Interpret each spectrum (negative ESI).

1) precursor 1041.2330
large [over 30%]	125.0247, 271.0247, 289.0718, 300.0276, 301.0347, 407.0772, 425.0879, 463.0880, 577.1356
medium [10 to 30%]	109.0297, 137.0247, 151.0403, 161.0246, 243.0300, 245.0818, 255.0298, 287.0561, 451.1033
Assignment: Small ions: 125.0247 C6H5O3-, 109.0297 C6H5O2-. CE 27.5.

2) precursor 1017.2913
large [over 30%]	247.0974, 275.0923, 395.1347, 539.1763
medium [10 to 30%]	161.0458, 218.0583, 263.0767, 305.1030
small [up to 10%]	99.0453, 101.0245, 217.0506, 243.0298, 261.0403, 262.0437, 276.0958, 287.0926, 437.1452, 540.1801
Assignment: Small ions: 161.0458 C6H9O5-, 99.0453 C5H7O2-. CE 27.5.

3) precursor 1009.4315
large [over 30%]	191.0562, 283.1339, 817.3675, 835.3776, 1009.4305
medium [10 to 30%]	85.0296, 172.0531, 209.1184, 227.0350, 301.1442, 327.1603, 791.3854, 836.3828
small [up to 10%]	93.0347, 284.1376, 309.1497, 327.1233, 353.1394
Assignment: Small ions: 93.0347 C6H5O-, 85.0296 C4H5O2-. CE 27.5.

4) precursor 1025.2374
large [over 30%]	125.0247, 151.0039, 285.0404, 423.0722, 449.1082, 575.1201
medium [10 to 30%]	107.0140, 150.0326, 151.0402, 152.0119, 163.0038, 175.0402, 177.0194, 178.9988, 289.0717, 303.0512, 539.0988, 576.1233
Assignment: Small ions: 125.0247 C6H5O3-. CE 27.5.

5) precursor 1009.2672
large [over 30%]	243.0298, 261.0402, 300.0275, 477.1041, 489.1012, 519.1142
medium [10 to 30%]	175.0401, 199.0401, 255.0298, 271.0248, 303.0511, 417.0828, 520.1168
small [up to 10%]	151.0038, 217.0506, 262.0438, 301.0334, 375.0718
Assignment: Likely formula C39H50O27 ([M+CH3COO]-, ion C41H53O29-). Class: Flavonoids. CE 27.5.
Peak assignments: 519.1142 C24H23O13-; 477.1041 C22H21O12-; 417.0828 C20H17O10-; 375.0718 C18H15O9-; 303.0511 C15H11O7-; 300.0275 C15H8O7-•; 261.0402 C13H9O6-; 243.0298 C13H7O5-; 217.0506 C12H9O4-; 199.0401 C12H7O3-; 175.0401 C10H7O3-

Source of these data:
Source given for the study: Hypericum longistylum
Acquired on: Q Exactive
Project: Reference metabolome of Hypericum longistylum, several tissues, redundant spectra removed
